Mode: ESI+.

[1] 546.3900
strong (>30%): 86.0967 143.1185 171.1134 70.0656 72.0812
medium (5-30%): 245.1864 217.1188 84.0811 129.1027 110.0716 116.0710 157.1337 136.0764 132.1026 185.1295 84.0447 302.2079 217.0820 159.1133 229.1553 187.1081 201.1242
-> By mass alone: 171.1134 C8H15N2O2+, 159.1133 C7H15N2O2+, 157.1337 C8H17N2O+, 143.1185 C7H15N2O+, 136.0764 C8H10NO+, 132.1026 C6H14NO2+, 129.1027 C6H13N2O+, 116.0710 C5H10NO2+, 110.0716 C5H8N3+, 86.0967 C5H12N+, 84.0811 C5H10N+, 84.0447 C4H6NO+, 72.0812 C4H10N+, 70.0656 C4H8N+. Formula: undetermined. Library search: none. Retention 2.2 min.

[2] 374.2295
strong (>30%): 170.1180 [C9H16NO2+] 86.0967 [C5H12N+] 132.1024 [C6H14NO2+] 215.1395 [C10H19N2O3+] 197.1293 [C10H17N2O2+] 138.0919 [C8H12NO+] 188.1288 [C9H18NO3+] 156.1023 [C8H14NO2+]
medium (5-30%): 129.0663 [C5H9N2O2+] 84.0810 [C5H10N+] 196.1452 [C10H18N3O+] 70.0656 [C4H8N+] 84.0446 [C4H6NO+] 72.0812 [C4H10N+] 110.0968 [C7H12N+] 116.0709 [C5H10NO2+] 129.1028 [C6H13N2O+] 120.0812 [C8H10N+] 102.0552 [C4H8NO2+] 140.1076 [C8H14NO+] 87.1000 214.1557 [C10H20N3O2+]
-> Ion C17H32N3O6+, likely [M+H]+ of C17H31N3O6; structure open. Retention 2.5 min.
Chance of each structure for C17H31N3O6 [M+H]+: Leu-Glu-Leu, CC(C)CC(N)C(=O)NC(CCC(=O)O)C(=O)NC(CC(C)C)C(=O)O, p=9%; Ile-Glu-Ile, CCC(C)C(N)C(=O)NC(CCC(=O)O)C(=O)NC(C(=O)O)C(C)CC, p=7%; Leu-Glu-Ile, CCC(C)C(NC(=O)C(CCC(=O)O)NC(=O)C(N)CC(C)C)C(=O)O, p=5%; Glu-Leu-Ile, CCC(C)C(NC(=O)C(CC(C)C)NC(=O)C(N)CCC(=O)O)C(=O)O, p=4%; none of these, p=75%

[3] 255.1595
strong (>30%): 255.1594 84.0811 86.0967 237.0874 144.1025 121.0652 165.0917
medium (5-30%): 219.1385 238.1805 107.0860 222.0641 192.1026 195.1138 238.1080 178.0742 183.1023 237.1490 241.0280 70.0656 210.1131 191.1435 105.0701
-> Precursor loses H2O to 237.1490, 2 H2O to 219.1385, CH2O2 + H2O to 191.1435. By mass alone: 165.0917 C10H13O2+, 121.0652 C8H9O+, 107.0860 C8H11+, 105.0701 C8H9+, 86.0967 C5H12N+, 84.0811 C5H10N+, 70.0656 C4H8N+. Formula: undetermined. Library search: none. Retention 2.2 min.

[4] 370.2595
strong (>30%): 158.1179 [C8H16NO2+] 72.0812 [C4H10N+] 116.0710 [C5H10NO2+] 86.0967 [C5H12N+]
medium (5-30%): 70.0655 [C4H8N+] 84.0810 [C5H10N+] 370.2599 [precursor] 129.1028 84.0447 [C4H6NO+] 119.0860 [C9H11+] 110.0717 159.1214 136.0765 [C8H10NO+] 157.0974 130.0866 [C6H12NO2+] 118.0866 [C5H12NO2+] 129.0662 120.0812 [C8H10N+] 256.1659 197.1295 132.1025 [C6H14NO2+] 100.0759 [C5H10NO+]
-> Ion formula probably C20H36NO5+. Retention 2.2 min.

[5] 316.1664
strong (>30%): 84.0810 [C5H10N+]
medium (5-30%): 316.1667 [precursor] 86.0967 [C5H12N+] 114.0666 [C4H8N3O+] 85.0844
weak (<5%): 116.0710 [C5H10NO2+] 70.0656 [C4H8N+] 157.0611 [C6H9N2O3+] 299.1029 89.0235 72.0812 173.1290 129.1028 301.1185 111.0556
-> Ion formula probably C17H22N3O3+. This ion alone may not settle the call. Retention 2.2 min.

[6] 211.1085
strong (>30%): 150.0919 [C9H12NO+ (loss of CH3NO2)] 194.0821 [C10H12NO3+ (loss of NH3)] 194.1296 176.0712 [C10H10NO2+ (loss of H2O + NH3)] 149.1160
medium (5-30%): 166.0866 [C9H12NO2+ (loss of CH3NO)] 211.1080 [precursor] 168.1025 [C9H14NO2+ (loss of HNCO)] 81.0338 [C5H5O+] 167.0706 [C9H11O3+ (loss of CH4N2)] 193.0981 [C10H13N2O2+ (loss of H2O)] 165.1025 [C9H13N2O+ (loss of CH2O2)] 193.0506 105.0703 [C8H9+] 84.0811 [C5H10N+] 86.0967 [C5H12N+] 167.1183 [C9H15N2O+ (loss of CO2)] 165.0554 [C9H9O3+ (loss of CH6N2)] 70.0656 [C4H8N+] 59.0498 [C3H7O+] 151.0952 55.0549 [C4H7+]
-> Ion formula probably C10H15N2O3+. Retention 2.1 min.

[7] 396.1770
strong (>30%): 203.1035 [C8H15N2O4+] 231.0983 [C9H15N2O5+] 84.0811 [C5H10N+] 140.0712 [C7H10NO2+] 120.0813 [C8H10N+] 74.0604 [C3H8NO+]
medium (5-30%): 129.1028 [C6H13N2O+] 168.0662 [C8H10NO3+] 70.0656 [C4H8N+] 72.0811 [C4H10N+] 101.0712 [C4H9N2O+] 185.0928 [C8H13N2O3+] 110.0717 [C5H8N3+] 102.0553 [C4H8NO2+] 86.0967 [C5H12N+] 166.0868 [C9H12NO2+] 136.0765 [C8H10NO+] 251.1032 [C12H15N2O4+] 116.0711 [C5H10NO2+] 84.0447 [C4H6NO+] 130.0869 [C6H12NO2+] 204.1066
-> Tentatively Thr-Glu-Phe, CC(O)C(N)C(=O)NC(CCC(=O)O)C(=O)NC(Cc1ccccc1)C(=O)O or a related isomer (C18H25N3O7, [M+H]+). Retention 2.0 min.
Chance of each structure for C18H25N3O7 [M+H]+: Thr-Glu-Phe, CC(O)C(N)C(=O)NC(CCC(=O)O)C(=O)NC(Cc1ccccc1)C(=O)O, p=52%; Glu-Thr-Phe, CC(O)C(NC(=O)C(N)CCC(=O)O)C(=O)NC(Cc1ccccc1)C(=O)O, p=6%; none of these, p=42%

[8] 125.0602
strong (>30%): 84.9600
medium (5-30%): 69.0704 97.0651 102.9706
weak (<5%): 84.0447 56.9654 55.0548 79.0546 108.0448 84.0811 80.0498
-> The ion is C7H9O2+. May be an in-source fragment. Some main peaks are unassigned, so the spectrum may be mixed. Retention 1.9 min.

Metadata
Source: Homo sapiens
Mass spectrometer: Q Exactive
Study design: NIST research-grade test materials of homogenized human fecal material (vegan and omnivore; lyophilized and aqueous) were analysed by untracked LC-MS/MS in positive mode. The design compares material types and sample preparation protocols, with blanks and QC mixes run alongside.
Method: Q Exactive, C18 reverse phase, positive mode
Material: feces
Extract: methanol-water (1:1)
Material form: lyophilized
Treatment: omnivore diet
Dataset: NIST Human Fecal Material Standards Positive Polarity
